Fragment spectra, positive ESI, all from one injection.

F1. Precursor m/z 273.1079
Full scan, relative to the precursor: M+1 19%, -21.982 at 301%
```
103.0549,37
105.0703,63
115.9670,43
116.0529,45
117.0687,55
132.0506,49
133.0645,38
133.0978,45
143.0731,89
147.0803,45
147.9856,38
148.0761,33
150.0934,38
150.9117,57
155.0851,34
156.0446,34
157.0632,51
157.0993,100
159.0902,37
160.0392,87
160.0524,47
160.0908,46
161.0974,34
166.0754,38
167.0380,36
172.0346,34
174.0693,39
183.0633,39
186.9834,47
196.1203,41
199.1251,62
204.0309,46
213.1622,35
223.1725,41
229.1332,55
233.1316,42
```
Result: Ion formula probably C14H18NaO4+. Another ion of the same compound would help confirm this. Some main peaks are unassigned, so the spectrum may be mixed. RT = 6.1 min CE 15.

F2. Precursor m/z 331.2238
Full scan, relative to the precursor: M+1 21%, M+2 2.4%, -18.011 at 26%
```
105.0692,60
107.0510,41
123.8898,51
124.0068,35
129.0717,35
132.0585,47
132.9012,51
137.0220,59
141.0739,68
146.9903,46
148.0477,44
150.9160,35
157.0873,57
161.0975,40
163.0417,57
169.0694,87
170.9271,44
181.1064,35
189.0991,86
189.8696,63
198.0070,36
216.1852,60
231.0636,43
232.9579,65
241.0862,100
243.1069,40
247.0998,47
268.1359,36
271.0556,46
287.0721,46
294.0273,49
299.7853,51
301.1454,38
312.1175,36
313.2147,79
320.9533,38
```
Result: Ion formula probably C21H31O3+. This scan alone may not settle the call. Some main peaks are unassigned, so the spectrum may be mixed. RT = 5.7 min CE 15.

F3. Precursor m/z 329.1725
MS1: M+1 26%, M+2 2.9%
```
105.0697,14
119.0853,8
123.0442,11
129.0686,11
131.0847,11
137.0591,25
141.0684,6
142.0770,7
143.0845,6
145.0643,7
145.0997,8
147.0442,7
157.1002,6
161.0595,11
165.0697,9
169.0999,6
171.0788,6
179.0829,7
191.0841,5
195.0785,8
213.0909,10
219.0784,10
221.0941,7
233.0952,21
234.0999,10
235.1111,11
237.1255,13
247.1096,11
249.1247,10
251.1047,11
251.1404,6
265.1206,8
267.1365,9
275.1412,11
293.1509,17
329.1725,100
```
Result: Ion formula probably C20H25O4+. This scan alone may not settle the call. RT = 5.9 min CE 15.
Peak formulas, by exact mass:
  105.0697 C8H9+
  119.0853 C9H11+
  123.0442 C7H7O2+
  129.0686 C10H9+
  131.0847 C10H11+
  137.0591 C8H9O2+
  143.0845 C11H11+
  145.0643 C10H9O+
  147.0442 C9H7O2+
  157.1002 C12H13+
  161.0595 C10H9O2+
  165.0697 C13H9+
  169.0999 C13H13+
  213.0909 C14H13O2+
  233.0952 C17H13O+
  235.1111 C17H15O+
  251.1047 C17H15O2+
  265.1206 C18H17O2+
  267.1365 C18H19O2+
  275.1412 C20H19O+
  329.1725 C20H25O4+ (precursor)

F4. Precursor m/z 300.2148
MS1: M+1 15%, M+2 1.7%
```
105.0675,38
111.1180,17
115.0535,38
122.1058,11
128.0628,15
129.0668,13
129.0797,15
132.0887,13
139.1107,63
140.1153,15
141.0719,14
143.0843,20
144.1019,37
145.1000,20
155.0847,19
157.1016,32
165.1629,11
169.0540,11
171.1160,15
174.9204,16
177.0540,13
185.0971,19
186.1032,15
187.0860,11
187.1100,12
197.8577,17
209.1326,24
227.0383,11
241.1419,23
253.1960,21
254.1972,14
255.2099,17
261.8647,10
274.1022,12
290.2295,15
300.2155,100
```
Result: Ion formula C16H30NO4+; adduct and structure open. This scan alone may not settle the call. RT = 6.1 min CE 15.

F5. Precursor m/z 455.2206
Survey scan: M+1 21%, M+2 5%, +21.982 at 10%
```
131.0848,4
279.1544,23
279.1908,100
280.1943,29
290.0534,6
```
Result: Ion formula probably C21H36NaO9+. This scan alone may not settle the call. RT = 6.0 min CE 15.

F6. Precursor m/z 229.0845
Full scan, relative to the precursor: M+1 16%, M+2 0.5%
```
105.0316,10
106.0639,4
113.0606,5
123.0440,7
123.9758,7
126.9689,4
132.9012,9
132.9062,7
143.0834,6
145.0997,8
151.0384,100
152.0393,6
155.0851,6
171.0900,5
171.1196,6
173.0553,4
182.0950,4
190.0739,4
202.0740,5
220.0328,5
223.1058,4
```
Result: Ion formula probably C14H13O3+. RT = 6.1 min CE 15.
Ranked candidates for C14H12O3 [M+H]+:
  0.26 oxybenzone, COc1ccc(C(=O)c2ccccc2)c(O)c1
  0.74 none of these
Peak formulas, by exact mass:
  113.0606 C6H9O2+
  123.0440 C7H7O2+
  151.0384 C8H7O3+
  155.0851 C12H11+

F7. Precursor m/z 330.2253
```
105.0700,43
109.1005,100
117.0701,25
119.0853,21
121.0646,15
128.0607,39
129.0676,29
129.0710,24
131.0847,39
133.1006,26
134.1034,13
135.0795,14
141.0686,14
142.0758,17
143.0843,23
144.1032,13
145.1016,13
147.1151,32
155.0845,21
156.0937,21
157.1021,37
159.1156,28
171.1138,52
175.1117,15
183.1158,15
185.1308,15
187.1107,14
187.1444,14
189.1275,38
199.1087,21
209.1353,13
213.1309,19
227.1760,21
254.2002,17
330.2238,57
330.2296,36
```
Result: Ion formula probably C17H32NO5+. This scan alone may not settle the call. RT = 5.9 min CE 15.
Peak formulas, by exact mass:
  105.0700 C8H9+
  109.1005 C8H13+
  117.0701 C9H9+
  119.0853 C9H11+
  121.0646 C8H9O+
  129.0710 C10H9+
  131.0847 C10H11+
  133.1006 C10H13+
  135.0795 C9H11O+
  141.0686 C11H9+
  143.0843 C11H11+
  144.1032 C7H14NO2+
  145.1016 C11H13+
  155.0845 C12H11+
  157.1021 C12H13+
  159.1156 C12H15+
  175.1117 C12H15O+
  183.1158 C14H15+
  330.2296 C17H32NO5+ (precursor)

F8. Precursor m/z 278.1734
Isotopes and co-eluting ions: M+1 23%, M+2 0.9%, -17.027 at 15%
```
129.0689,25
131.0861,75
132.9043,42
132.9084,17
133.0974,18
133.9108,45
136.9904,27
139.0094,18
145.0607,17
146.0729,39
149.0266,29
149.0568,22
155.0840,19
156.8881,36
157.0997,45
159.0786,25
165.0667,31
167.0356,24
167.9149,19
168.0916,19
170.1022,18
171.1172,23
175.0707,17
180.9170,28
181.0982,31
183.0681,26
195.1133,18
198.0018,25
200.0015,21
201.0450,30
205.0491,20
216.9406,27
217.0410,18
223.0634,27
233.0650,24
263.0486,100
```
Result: Ion formula C16H24NO3+; adduct and structure open. This scan alone may not settle the call. Some main peaks are unassigned, so the spectrum may be mixed. RT = 6.0 min CE 15.

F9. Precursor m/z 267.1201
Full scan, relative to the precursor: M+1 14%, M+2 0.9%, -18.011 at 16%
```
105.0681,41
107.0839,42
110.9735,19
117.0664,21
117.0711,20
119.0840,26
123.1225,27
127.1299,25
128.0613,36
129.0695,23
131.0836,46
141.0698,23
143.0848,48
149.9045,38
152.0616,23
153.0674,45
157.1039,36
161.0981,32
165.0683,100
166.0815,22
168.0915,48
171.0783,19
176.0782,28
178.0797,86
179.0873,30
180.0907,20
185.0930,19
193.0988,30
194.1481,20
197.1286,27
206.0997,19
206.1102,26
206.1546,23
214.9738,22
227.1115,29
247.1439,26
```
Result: Ion formula probably C14H19O5+. This scan alone may not settle the call. Some main peaks are unassigned, so the spectrum may be mixed. RT = 5.8 min CE 15.

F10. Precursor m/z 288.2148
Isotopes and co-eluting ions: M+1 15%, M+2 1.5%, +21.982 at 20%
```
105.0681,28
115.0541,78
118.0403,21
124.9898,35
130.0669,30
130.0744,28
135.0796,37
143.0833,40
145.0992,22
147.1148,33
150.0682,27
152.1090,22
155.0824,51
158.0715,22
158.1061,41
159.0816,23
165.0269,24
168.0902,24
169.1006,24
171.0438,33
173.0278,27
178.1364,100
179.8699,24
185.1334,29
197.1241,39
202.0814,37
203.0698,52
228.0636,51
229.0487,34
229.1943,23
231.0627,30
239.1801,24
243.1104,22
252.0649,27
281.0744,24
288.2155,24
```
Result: Ion formula probably C15H30NO4+. This scan alone may not settle the call. Some main peaks are unassigned, so the spectrum may be mixed. RT = 5.8 min CE 15.

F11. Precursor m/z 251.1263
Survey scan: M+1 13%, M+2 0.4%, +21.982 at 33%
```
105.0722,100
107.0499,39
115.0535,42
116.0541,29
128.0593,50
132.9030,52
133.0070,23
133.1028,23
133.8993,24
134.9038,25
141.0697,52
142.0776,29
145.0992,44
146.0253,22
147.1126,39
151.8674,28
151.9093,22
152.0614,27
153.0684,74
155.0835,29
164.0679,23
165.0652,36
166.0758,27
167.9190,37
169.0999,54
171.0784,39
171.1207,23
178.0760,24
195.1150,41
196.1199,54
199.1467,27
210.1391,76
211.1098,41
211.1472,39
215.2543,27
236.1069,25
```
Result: Ion formula probably C14H19O4+. Some main peaks are unassigned, so the spectrum may be mixed. RT = 6.1 min CE 15.

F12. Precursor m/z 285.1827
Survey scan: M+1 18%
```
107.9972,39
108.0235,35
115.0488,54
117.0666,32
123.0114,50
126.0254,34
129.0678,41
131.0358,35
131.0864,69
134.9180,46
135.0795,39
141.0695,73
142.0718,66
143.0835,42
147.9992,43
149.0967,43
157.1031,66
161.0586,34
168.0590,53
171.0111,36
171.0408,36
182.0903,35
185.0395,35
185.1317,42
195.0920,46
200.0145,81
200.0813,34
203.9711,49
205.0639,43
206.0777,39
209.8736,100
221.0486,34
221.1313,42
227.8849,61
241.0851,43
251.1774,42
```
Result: Ion formula C19H25O2+; adduct and structure open. This scan alone may not settle the call. Some main peaks are unassigned, so the spectrum may be mixed. RT = 5.9 min CE 15.

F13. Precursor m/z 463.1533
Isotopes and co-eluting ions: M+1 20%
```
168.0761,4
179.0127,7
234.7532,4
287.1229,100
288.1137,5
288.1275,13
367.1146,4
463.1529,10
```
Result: Ion formula probably C21H28NaO10+. This scan alone may not settle the call. RT = 5.9 min CE 15.

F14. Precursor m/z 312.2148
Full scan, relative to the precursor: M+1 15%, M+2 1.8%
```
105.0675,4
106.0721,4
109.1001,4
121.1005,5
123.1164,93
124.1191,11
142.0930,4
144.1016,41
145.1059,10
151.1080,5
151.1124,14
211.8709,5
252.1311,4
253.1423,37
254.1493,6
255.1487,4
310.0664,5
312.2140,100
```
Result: Candidate ion formulas, none certain: C17H30NO4+ 0.36. Precursor loses C3H9N to 253.1423. RT = 6.0 min CE 15.

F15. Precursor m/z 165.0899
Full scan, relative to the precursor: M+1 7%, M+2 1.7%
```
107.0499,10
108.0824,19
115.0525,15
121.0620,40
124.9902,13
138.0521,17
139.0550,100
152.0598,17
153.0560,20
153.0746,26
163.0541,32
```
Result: Ion formula probably C10H13O2+. This scan alone may not settle the call. Some main peaks are unassigned, so the spectrum may be mixed. RT = 6.0 min CE 15.

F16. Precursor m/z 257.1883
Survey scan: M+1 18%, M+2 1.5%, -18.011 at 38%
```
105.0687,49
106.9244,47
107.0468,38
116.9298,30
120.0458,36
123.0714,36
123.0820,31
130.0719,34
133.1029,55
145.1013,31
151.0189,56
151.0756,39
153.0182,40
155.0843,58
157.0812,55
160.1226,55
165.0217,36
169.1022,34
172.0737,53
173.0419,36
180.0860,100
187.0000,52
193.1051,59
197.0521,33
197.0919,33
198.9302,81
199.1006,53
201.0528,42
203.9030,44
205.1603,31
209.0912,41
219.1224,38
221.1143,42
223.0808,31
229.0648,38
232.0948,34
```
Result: Ion formula probably C18H25O+. This scan alone may not settle the call. Some main peaks are unassigned, so the spectrum may be mixed. RT = 5.9 min CE 15.

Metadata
Acquired on: Waters SYNAPT G2-S
